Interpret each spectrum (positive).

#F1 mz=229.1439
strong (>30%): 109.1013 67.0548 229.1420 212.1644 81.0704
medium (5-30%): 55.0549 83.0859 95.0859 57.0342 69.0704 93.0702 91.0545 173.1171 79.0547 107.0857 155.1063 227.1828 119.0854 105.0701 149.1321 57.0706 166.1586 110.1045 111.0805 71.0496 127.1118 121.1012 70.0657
Neutral losses: C6H10O4 to 83.0859. Fragment formulas: 109.1013 C8H13+, 81.0704 C6H9+, 67.0548 C5H7+. Likely formula C12H20O4 ([M+H]+, ion C12H21O4+). (p = 0.81). It comes off at 2.6 min.

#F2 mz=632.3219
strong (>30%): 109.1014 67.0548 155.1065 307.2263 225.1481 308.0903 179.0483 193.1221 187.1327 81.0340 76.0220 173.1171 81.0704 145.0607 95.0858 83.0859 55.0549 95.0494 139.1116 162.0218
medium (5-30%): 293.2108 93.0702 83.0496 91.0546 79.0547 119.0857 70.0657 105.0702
Likely formula C29H49N3O10S ([M+H]+, ion C29H50N3O10S+). (p = 0.72). It comes off at 2.7 min.
Possible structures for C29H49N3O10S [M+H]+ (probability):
- CCCCCC(O)C(C=CC(=O)CCCCCCCC(=O)OC)SCC(NC(=O)CCC(N)C(=O)O)C(=O)NCC(=O)O (in silico), p=0.07
- CCC=CCC=CC(SCC(NC(=O)CCC(N)C(=O)O)C(=O)NCC(=O)O)C(O)C(O)CCCCCCCC(=O)OC (in silico), p=0.03
- none of these, p=0.90

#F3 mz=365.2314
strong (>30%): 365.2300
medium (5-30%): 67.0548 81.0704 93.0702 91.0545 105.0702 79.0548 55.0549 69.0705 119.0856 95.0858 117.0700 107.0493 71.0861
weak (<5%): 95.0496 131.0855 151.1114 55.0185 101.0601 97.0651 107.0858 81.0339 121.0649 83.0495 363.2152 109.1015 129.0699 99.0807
By mass alone: 105.0702 C8H9+, 93.0702 C7H9+, 91.0545 C7H7+, 81.0704 C6H9+, 79.0548 C6H7+, 69.0705 C5H9+, 67.0548 C5H7+, 55.0549 C4H7+. No formula scored well. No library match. It comes off at 2.7 min.

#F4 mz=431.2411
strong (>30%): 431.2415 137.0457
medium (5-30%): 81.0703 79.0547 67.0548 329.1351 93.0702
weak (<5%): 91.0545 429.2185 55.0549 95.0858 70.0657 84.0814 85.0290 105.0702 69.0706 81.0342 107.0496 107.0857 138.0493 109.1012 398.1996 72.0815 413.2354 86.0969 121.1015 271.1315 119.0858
By mass alone: 95.0858 C7H11+, 93.0702 C7H9+, 91.0545 C7H7+, 81.0703 C6H9+, 79.0547 C6H7+, 70.0657 C4H8N+, 67.0548 C5H7+, 55.0549 C4H7+. No formula scored well. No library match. It comes off at 2.7 min.

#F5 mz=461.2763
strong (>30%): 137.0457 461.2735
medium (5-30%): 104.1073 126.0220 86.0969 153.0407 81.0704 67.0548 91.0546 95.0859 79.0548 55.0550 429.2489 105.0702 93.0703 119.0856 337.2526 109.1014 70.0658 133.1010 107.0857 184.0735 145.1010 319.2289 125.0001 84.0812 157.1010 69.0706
By mass alone: 104.1073 C5H14NO+, 95.0859 C7H11+, 91.0546 C7H7+, 86.0969 C5H12N+, 81.0704 C6H9+, 79.0548 C6H7+, 67.0548 C5H7+, 55.0550 C4H7+. Formula candidates: C24H37N4O5+ (score 0.18, explains 100%). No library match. It comes off at 2.7 min.

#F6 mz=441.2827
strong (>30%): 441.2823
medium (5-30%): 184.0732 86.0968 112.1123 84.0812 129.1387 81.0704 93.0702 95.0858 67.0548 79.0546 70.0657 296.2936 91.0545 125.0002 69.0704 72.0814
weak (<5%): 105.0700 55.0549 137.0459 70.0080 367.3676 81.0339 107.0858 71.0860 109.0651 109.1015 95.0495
By mass alone: 129.1387 C7H17N2+, 112.1123 C7H14N+, 95.0858 C7H11+, 93.0702 C7H9+, 86.0968 C5H12N+, 84.0812 C5H10N+, 81.0704 C6H9+, 67.0548 C5H7+. No formula scored well. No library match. It comes off at 2.7 min.

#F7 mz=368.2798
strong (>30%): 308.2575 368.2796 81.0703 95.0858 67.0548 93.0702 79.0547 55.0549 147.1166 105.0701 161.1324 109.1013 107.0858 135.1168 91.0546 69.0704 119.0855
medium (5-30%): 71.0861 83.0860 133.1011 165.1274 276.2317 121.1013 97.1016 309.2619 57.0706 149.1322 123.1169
Fragments: 95.0858 C7H11+, 81.0703 C6H9+. Composition C21H38NO4+; not identified further. (p = 0.99). It comes off at 2.7 min.

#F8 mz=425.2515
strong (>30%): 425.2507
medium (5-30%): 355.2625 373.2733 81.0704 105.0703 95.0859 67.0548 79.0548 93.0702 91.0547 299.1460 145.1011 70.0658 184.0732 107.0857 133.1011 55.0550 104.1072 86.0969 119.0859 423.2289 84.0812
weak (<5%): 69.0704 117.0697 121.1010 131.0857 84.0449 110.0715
By mass alone: 145.1011 C11H13+, 105.0703 C8H9+, 95.0859 C7H11+, 93.0702 C7H9+, 91.0547 C7H7+, 81.0704 C6H9+, 79.0548 C6H7+, 67.0548 C5H7+. No formula scored well. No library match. It comes off at 2.7 min.

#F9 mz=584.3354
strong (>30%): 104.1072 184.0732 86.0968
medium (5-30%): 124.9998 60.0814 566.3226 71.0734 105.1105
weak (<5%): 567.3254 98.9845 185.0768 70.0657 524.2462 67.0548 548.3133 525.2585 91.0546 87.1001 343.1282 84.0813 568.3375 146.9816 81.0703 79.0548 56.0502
Main product ions: 566.3226 C30H49NO7P+, 184.0732 C5H15NO4P+, 124.9998 C2H6O4P+, 104.1072 C5H14NO+, 86.0968 C5H12N+, 60.0814 C3H10N+. A weak lead: LPC 22:6;O, C30H50NO8P, [M+H]+. (p = 0.59). It comes off at 2.7 min.

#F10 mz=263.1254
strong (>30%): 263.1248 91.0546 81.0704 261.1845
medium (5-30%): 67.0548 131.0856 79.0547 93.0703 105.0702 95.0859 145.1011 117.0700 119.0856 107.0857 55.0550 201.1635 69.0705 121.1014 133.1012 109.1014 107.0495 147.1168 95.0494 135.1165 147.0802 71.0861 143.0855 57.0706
By mass alone: 119.0856 C9H11+, 105.0702 C8H9+, 95.0859 C7H11+, 93.0703 C7H9+, 91.0546 C7H7+, 81.0704 C6H9+, 79.0547 C6H7+, 67.0548 C5H7+. No formula scored well. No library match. It comes off at 2.8 min.

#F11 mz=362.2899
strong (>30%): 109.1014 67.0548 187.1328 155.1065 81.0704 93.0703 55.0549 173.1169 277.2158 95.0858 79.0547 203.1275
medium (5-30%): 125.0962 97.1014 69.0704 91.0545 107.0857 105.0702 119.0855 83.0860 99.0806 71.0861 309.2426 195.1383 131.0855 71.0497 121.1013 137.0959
Likely formula C19H36O5 ([M+NH4]+, ion C19H40NO5+). Likely class: Fatty Acyls. (p = 0.98). It comes off at 2.8 min.

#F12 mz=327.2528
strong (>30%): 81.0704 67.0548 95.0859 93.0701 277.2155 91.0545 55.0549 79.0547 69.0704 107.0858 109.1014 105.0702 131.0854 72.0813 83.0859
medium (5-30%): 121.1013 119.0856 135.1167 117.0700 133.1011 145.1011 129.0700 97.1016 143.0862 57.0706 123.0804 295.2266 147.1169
Neutral losses: CH4O to 295.2266. Peaks explained: 277.2155 C18H29O2+, 95.0859 C7H11+, 93.0701 C7H9+, 91.0545 C7H7+, 81.0704 C6H9+, 67.0548 C5H7+. Likely formula C19H34O4 ([M+H]+, ion C19H35O4+). Likely class: Fatty Acyls. (p = 0.73). It comes off at 2.8 min.

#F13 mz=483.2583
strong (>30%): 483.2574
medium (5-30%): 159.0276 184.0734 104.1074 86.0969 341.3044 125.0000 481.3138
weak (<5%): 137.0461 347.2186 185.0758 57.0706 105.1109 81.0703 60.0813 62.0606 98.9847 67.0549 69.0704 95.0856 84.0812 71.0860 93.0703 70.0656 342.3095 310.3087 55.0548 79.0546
By mass alone: 104.1074 C5H14NO+, 86.0969 C5H12N+, 81.0703 C6H9+, 69.0704 C5H9+, 67.0549 C5H7+, 62.0606 C2H8NO+, 60.0813 C3H10N+, 57.0706 C4H9+. No formula scored well. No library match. It comes off at 2.8 min.

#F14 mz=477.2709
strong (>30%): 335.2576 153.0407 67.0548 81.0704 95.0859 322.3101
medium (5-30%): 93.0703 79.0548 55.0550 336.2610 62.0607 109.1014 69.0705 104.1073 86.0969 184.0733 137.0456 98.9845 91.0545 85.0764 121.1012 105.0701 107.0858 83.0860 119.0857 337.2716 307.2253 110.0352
Tentative composition C24H37N4O6+. The call may need more than this one scan. (p = 0.71). It comes off at 2.8 min.
Possible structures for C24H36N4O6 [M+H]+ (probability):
- CC(C)C(N)C(=O)NC(C(=O)NC(Cc1ccc(O)cc1)C(=O)N1CCCC1C(=O)O)C(C)C (in silico), p=0.12
- none of these, p=0.88

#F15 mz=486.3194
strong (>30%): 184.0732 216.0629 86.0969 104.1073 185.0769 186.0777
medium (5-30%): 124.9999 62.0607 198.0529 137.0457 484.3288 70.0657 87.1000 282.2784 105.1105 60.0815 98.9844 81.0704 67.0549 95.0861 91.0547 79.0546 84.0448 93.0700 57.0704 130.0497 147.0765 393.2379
Fragment formulas: 216.0629 C5H15NO6P+, 184.0732 C5H15NO4P+, 124.9999 C2H6O4P+, 104.1073 C5H14NO+, 86.0969 C5H12N+, 62.0607 C2H8NO+. Tentative composition C22H49NO8P+. (p = 0.69). It comes off at 2.9 min.

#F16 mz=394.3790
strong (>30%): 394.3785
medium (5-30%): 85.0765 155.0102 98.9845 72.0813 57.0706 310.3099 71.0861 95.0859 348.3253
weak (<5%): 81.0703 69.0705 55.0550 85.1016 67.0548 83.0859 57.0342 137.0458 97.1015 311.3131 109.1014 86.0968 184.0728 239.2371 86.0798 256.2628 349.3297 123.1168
By mass alone: 95.0859 C7H11+, 85.0765 C4H9N2+, 81.0703 C6H9+, 72.0813 C4H10N+, 71.0861 C5H11+, 69.0705 C5H9+, 57.0706 C4H9+, 55.0550 C4H7+. No formula scored well. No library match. It comes off at 3.0 min.

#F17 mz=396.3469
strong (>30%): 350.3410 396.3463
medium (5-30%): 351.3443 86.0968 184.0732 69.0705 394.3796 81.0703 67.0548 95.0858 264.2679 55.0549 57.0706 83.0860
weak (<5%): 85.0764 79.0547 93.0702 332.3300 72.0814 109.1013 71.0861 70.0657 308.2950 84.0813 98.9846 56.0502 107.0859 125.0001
Neutral losses: CH2O2 to 350.3410. Fragments: 350.3410 C23H44NO+, 86.0968 C5H12N+, 69.0705 C5H9+. A weak lead: FA 18:1 amide of leucine, C24H45NO3, [M+H]+. (p = 0.51). It comes off at 3.1 min.

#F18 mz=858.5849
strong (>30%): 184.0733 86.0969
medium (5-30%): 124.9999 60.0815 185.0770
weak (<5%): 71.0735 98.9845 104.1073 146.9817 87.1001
Fragment formulas: 184.0733 C5H15NO4P+, 124.9999 C2H6O4P+, 86.0969 C5H12N+, 60.0815 C3H10N+. Tentative composition C46H85NO11P+. Likely class: Glycerophospholipids. (p = 0.80). It comes off at 3.4 min.

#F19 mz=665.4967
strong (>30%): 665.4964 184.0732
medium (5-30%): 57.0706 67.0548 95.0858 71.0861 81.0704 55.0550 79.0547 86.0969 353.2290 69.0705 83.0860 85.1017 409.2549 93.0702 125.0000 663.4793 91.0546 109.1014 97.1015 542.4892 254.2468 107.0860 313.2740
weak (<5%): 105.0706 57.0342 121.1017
By mass alone: 95.0858 C7H11+, 86.0969 C5H12N+, 81.0704 C6H9+, 79.0547 C6H7+, 71.0861 C5H11+, 67.0548 C5H7+, 57.0706 C4H9+, 55.0550 C4H7+. No formula scored well. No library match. It comes off at 3.5 min.

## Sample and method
Organism or sample type: Mus musculus
Instrument: Q Exactive Plus
Preparation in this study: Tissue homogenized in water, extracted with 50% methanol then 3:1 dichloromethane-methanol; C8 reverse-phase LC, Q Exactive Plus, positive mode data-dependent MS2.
Run details: intestine segment position: C; treatment: benznidazole; time: 10 days of treatment; health: acute Chagas disease (T. cruzi infected); material: large intestine tissue
Title: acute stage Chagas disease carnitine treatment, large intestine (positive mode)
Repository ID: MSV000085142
